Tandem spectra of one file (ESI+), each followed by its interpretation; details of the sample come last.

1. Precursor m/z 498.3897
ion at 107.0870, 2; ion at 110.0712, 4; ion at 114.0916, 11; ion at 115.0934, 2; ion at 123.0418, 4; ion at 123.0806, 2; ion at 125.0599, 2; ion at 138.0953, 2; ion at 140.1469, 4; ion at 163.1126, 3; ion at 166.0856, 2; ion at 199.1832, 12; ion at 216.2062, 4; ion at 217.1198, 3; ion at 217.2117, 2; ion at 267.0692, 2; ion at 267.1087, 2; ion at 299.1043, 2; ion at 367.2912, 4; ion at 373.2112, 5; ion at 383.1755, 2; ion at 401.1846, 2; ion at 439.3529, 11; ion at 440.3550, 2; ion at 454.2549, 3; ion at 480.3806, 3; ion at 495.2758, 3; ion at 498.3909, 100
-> Neutral losses: H2O to 480.3806. By mass alone: 163.1126 C11H15O+. No formula scored well. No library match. Retention time: 251 s.

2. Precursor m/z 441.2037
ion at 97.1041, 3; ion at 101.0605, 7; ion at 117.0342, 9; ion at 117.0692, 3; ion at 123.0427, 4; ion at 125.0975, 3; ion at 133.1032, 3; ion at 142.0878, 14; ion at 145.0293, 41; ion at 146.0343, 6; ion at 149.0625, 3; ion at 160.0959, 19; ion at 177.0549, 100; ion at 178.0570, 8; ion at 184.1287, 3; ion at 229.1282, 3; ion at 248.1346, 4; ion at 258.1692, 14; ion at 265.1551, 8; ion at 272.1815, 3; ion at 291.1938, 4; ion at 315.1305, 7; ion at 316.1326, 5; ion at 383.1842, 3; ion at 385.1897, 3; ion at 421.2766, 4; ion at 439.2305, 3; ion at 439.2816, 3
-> [M+H]+ of C24H28N2O6, probably Diferuloyl putrescine, COc1cc(C=CC(=O)NCCCCNC(=O)C=Cc2ccc(O)c(OC)c2)ccc1O. Estimated probability 0.78. Retention time: 247 s.
Candidates for C24H28N2O6 [M+H]+, with the chance of each: Diferuloyl putrescine, COc1cc(C=CC(=O)NCCCCNC(=O)C=Cc2ccc(O)c(OC)c2)ccc1O, p=78%; something else, p=22%
Assigned peaks: 316.1326 C21H18NO2+; 265.1551 C14H21N2O3+ (piece *NCCCCNC(=O)C=Cc1ccc(O)c(OC)c1); 177.0549 C10H9O3+ feruloyl acylium; 160.0959 C7H14NO3+; 145.0293 C9H5O2+; 117.0342 C8H5O+; 101.0605 C5H9O2+

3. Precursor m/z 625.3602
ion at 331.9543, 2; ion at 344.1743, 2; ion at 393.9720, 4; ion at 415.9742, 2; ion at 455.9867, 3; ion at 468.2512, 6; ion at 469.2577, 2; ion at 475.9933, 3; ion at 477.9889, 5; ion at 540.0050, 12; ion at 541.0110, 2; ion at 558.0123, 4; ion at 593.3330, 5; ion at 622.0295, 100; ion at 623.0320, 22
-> The ion is C34H49N4O7+. A better scan would help confirm this. Some main peaks are unassigned, so the spectrum may be mixed. Retention time: 252 s.

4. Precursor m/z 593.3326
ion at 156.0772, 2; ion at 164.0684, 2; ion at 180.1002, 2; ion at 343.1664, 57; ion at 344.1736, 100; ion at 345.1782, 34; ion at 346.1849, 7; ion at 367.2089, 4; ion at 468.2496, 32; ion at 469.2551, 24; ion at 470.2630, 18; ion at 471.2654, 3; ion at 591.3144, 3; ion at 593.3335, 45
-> Ion C33H45N4O6+, likely [M+H]+ of C33H44N4O6; structure open. Estimated probability 0.86. Retention time: 250 s.
Candidates for C33H44N4O6 [M+H]+, with the chance of each: CCC1=C(C)C(=O)NC1CC1=NC(=Cc2[nH]c(CC3NC(=O)C(CC)C3C)c(C)c2CCC(=O)O)C(CCC(=O)O)=C1C (in silico), p=12%; CCC=C(C)C(Cc1[nH]c(C=C2N=C(CC3NC(=O)C(C)=C3CC)C(C)=C2CCC(=O)O)c(CCC(=O)O)c1C)NC=O, p=4%; something else, p=84%
Assigned peaks: 593.3335 C33H45N4O6+ precursor; 470.2630 C26H36N3O5+; 469.2551 C28H37O6+; 468.2496 C26H34N3O5+; 343.1664 C19H23N2O4+

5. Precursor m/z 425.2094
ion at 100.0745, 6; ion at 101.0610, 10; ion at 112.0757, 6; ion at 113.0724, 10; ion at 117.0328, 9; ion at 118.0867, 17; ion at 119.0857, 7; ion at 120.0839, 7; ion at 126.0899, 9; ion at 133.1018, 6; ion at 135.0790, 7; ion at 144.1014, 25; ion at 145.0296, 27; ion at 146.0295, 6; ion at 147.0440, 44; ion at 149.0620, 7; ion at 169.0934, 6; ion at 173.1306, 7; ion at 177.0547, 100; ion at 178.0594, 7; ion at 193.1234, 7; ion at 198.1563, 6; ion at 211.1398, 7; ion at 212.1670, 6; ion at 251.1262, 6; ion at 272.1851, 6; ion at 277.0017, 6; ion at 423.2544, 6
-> Ion C24H29N2O5+, likely [M+H]+ of C24H28N2O5; structure open. A better scan would help confirm this. Estimated probability 0.88. Retention time: 255 s.
Candidates for C24H28N2O5 [M+H]+, with the chance of each: COc1cc(C=CC(=O)NCCCCCNC(=O)C=Cc2ccc(O)cc2)ccc1O (in silico), p=18%; something else, p=82%
Assigned peaks: 251.1262 C14H19O4+; 193.1234 C12H17O2+; 177.0547 C10H9O3+; 147.0440 C9H7O2+; 145.0296 C9H5O2+; 144.1014 C7H14NO2+; 133.1018 C10H13+; 119.0857 C9H11+; 118.0867 C5H12NO2+; 117.0328 C8H5O+; 112.0757 C6H10NO+; 101.0610 C5H9O2+; 100.0745 C5H10NO+

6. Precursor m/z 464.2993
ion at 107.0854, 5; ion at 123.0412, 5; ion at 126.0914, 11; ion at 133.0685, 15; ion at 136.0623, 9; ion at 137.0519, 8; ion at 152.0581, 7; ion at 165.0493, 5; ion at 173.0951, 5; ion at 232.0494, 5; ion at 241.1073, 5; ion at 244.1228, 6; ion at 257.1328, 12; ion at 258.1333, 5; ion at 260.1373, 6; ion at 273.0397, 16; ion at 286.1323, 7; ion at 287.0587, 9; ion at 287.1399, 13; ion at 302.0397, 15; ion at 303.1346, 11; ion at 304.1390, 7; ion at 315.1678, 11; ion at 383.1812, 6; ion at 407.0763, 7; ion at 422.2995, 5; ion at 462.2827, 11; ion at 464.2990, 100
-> Ion formula probably C26H42NO6+. A better scan would help confirm this. Retention time: 256 s.

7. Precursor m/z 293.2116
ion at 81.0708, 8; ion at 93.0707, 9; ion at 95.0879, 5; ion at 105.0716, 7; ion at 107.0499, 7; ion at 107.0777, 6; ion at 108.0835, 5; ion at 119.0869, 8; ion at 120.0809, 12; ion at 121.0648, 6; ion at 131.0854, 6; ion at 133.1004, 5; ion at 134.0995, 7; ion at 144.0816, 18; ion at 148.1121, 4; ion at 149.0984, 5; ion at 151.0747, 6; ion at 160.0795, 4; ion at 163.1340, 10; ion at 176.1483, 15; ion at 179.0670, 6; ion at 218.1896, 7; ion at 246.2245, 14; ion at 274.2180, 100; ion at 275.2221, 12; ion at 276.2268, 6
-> By mass alone: 131.0854 C10H11+, 119.0869 C9H11+, 107.0499 C7H7O+, 93.0707 C7H9+, 81.0708 C6H9+. No formula scored well. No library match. Retention time: 257 s.

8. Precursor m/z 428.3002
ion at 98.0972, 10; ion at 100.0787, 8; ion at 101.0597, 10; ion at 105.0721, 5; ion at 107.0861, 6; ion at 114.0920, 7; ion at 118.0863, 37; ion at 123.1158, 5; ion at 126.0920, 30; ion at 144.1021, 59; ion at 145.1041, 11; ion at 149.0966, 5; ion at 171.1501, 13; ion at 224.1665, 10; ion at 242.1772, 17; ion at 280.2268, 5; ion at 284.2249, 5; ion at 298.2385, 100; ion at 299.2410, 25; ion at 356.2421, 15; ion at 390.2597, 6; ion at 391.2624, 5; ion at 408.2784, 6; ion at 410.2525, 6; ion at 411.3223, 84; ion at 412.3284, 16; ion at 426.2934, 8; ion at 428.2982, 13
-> Ion formula probably C23H42NO6+. Estimated probability 0.50. Retention time: 258 s.
Assigned peaks: 356.2421 C19H34NO5+ (C4H8O lost); 298.2385 C17H32NO3+; 280.2268 C17H30NO2+; 242.1772 C13H24NO3+; 149.0966 C10H13O+; 144.1021 C7H14NO2+; 126.0920 C7H12NO+; 123.1158 C9H15+; 118.0863 C5H12NO2+; 114.0920 C6H12NO+; 107.0861 C8H11+; 101.0597 C5H9O2+; 98.0972 C6H12N+

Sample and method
Sample origin: Ceratotherium simum simum
Mass spectrometer: maXis
Study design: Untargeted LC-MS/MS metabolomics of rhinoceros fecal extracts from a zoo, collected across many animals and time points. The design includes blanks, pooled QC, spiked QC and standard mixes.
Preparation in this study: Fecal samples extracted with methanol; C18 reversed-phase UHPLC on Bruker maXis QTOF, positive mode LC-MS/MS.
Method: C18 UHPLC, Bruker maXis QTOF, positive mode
Extract: methanol
Material: feces
Study: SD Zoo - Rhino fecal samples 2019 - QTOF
Tags: rhino, transition, fecal metabolome
